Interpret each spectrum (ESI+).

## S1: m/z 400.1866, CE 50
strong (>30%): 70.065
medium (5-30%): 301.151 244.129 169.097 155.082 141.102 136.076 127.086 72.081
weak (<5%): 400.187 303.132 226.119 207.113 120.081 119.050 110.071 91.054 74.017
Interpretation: Low-mass fragments fit 169.097 C8H13N2O2+, 155.082 C7H11N2O2+, 141.102 C7H13N2O+, 136.076 C8H10NO+, 127.086 C6H11N2O+, 72.081 C4H10N+, 70.065 C4H8N+. Possible markers: 136.076 (tyrosine immonium), 70.065 (proline immonium). The spectrum may be mixed. RT = 6.1 min

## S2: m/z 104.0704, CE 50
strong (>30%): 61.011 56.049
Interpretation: Likely formula C4H9NO2 ([M+H]+, ion C4H10NO2+). Much of the strong signal is not assigned to this ion. The spectrum may be mixed. RT = 6.1 min

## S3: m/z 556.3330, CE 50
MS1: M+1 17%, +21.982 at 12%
strong (>30%): 70.065 [C4H8N+]
medium (5-30%): 344.181 [C15H26N3O6+] 247.129 [C10H19N2O5+] 213.087 [C9H13N2O4+] 201.124 [C9H17N2O3+] 136.075 [C8H10NO+] 86.096 [C5H12N+] 72.081 [C4H10N+] 71.069
weak (<5%): 245.113 177.800 120.080 [C8H10N+] 101.132
Interpretation: Likely formula C26H45N5O8 ([M+H]+, ion C26H46N5O8+). RT = 6.2 min

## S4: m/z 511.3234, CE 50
strong (>30%): 70.065 [C4H8N+]
medium (5-30%): 382.178 336.171 269.093 [C15H13N2O3+] 183.150 [C10H19N2O+] 155.082 [C7H11N2O2+] 127.087 [C6H11N2O+] 86.096 [C5H12N+]
weak (<5%): 417.064 199.996 72.072
Interpretation: Ion formula probably C24H43N6O6+. This ion alone may not settle the call. The spectrum may be mixed. RT = 6.2 min

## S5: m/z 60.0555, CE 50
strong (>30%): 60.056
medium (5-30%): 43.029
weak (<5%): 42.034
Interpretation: Composition CH6N3+; not identified further. May be an in-source fragment. RT = 6.2 min

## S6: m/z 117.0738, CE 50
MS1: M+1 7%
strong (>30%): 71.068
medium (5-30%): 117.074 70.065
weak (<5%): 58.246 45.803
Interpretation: Composition C5H10NO2+; not identified further. What was isolated is the M+1 isotope of that ion. RT = 6.3 min

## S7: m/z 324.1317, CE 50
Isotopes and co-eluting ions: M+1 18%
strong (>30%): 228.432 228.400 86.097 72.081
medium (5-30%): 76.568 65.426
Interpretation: Composition C13H23KN3O4+; not identified further. This ion alone may not settle the call. Much of the strong signal is not assigned to this ion. RT = 6.3 min

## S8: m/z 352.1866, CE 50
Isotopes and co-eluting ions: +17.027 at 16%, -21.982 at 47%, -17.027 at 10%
strong (>30%): 136.076 [C8H10NO+]
medium (5-30%): 244.256 173.128 [C8H17N2O2+ (C9H9NO3 lost)] 164.199 141.019 [C6H5O4+] 119.049 [C8H7O+] 91.054 [C7H7+] 86.096 [C5H12N+] 72.081 [C4H10N+]
Interpretation: Tentatively Tyr-Leu-Gly, CC(C)CC(NC(=O)C(N)Cc1ccc(O)cc1)C(=O)NCC(=O)O or a related isomer (C17H25N3O5, [M+H]+). RT = 6.2 min.
Chance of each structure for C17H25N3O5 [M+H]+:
- Tyr-Leu-Gly, CC(C)CC(NC(=O)C(N)Cc1ccc(O)cc1)C(=O)NCC(=O)O (0.17)
- Tyr-Ile-Gly, CCC(C)C(NC(=O)C(N)Cc1ccc(O)cc1)C(=O)NCC(=O)O (0.05)
- not listed (0.78)

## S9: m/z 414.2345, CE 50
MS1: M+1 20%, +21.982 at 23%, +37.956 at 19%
strong (>30%): 127.087 [C6H11N2O+] 70.065 [C4H8N+]
medium (5-30%): 244.130 [C10H18N3O4+ (C8H14N2O2 lost)] 187.108 [C8H15N2O3+] 183.150 [C10H19N2O+] 155.081 [C7H11N2O2+] 143.118 [C7H15N2O+] 72.081 [C4H10N+]
weak (<5%): 301.084 227.102 226.119 175.869 171.113 119.984 94.037 86.096
Interpretation: Tentatively CC(N)C(=O)NC(C(=O)NCC(=O)N1CCCC1C(=O)NC(C)C(=O)O)C(C)C or a related isomer (C18H31N5O6, [M+H]+). Likely class: Polypeptides. RT = 6.3 min.
Chance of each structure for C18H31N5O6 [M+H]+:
- CC(N)C(=O)NC(C(=O)NCC(=O)N1CCCC1C(=O)NC(C)C(=O)O)C(C)C (0.39)
- CC(NC(=O)C1CCCN1C(=O)CNC(=O)C(C)NC(=O)C(N)C(C)C)C(=O)O (in silico) (0.03)
- not listed (0.58)

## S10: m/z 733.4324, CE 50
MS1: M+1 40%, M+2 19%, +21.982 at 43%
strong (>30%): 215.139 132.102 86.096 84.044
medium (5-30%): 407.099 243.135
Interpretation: Low-mass fragments fit 132.102 C6H14NO2+, 86.096 C5H12N+, 84.044 C4H6NO+. Possible markers: 86.096 (leucine or isoleucine immonium), 84.044 (glutamate or glutamine fragment). RT = 6.3 min

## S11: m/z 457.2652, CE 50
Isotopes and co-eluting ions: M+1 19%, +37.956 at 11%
strong (>30%): 86.096 [C5H12N+] 72.081 [C4H10N+] 70.065 [C4H8N+]
medium (5-30%): 231.172 215.139 [C10H19N2O3+] 209.092 [C10H13N2O3+] 199.108 [C9H15N2O3+] 197.129 [C10H17N2O2+] 181.097 [C9H13N2O2+] 169.134 [C9H17N2O+] 116.071 [C5H10NO2+] 84.044 [C4H6NO+] 55.054 [C4H7+]
weak (<5%): 430.499 322.718 179.222 145.927 102.055 [C4H8NO2+] 98.097 [C6H12N+] 94.893
Interpretation: Likely formula C21H36N4O7 ([M+H]+, ion C21H37N4O7+). RT = 6.2 min

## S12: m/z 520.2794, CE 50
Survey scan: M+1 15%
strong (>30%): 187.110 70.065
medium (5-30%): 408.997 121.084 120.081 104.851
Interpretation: Low-mass fragments fit 120.081 C8H10N+, 70.065 C4H8N+. Possible markers: 120.081 (phenylalanine immonium), 70.065 (proline immonium). RT = 6.1 min

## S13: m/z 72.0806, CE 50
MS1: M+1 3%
strong (>30%): 72.081 [precursor] 55.054 [C4H7+ (NH3 lost)]
medium (5-30%): 57.057
weak (<5%): 53.038 44.049 42.034
Interpretation: Composition C4H10N+; not identified further. RT = 6.2 min

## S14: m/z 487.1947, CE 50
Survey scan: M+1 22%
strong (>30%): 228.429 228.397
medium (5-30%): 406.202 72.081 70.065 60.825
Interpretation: Composition C22H32KN4O6+; not identified further. This ion alone may not settle the call. Much of the strong signal is not assigned to this ion. RT = 6.3 min

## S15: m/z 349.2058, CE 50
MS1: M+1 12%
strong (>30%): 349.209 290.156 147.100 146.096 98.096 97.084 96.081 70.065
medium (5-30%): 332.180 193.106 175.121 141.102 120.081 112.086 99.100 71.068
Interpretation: Composition C17H26N5O3+; not identified further. What was isolated is the M+1 isotope of that ion. RT = 6.2 min

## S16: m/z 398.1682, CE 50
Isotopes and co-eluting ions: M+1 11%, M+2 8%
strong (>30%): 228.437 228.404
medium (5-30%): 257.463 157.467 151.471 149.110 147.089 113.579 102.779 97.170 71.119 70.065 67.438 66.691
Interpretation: Composition C16H29KN3O6+; not identified further. This ion alone may not settle the call. Much of the strong signal is not assigned to this ion. RT = 6.2 min

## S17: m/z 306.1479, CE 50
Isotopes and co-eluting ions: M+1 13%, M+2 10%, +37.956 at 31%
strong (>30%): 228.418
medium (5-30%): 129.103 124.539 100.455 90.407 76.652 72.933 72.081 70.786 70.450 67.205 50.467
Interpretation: Ion formula probably C12H24N3O4S+. Much of the strong signal is not assigned to this ion. RT = 6.2 min

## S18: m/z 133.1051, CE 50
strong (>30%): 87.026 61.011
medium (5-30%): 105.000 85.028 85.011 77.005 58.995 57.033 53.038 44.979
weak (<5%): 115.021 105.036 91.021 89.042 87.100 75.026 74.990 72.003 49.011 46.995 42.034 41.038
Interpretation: Composition C6H14NO2+; not identified further. What was isolated is the M+1 isotope of that ion. The spectrum may be mixed. RT = 6.2 min

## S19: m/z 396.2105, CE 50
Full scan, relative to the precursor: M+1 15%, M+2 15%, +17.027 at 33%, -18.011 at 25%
strong (>30%): 283.128 [C13H19N2O5+ (C4H12NNaO lost)] 86.097 [C5H12N+]
medium (5-30%): 339.909 242.098 222.082 89.025 70.065 [C4H8N+]
Interpretation: Ion formula probably C17H31N3NaO6+. This scan alone may not settle the call. RT = 6.3 min

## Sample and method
Sample origin: Escherichia coli
Mass spectrometer: Thermo Orbitrap Exploris 240
Strain: clinical isolate
Time: 2 h
Treatment: untreated growth control
Material: culture supernatant
Sample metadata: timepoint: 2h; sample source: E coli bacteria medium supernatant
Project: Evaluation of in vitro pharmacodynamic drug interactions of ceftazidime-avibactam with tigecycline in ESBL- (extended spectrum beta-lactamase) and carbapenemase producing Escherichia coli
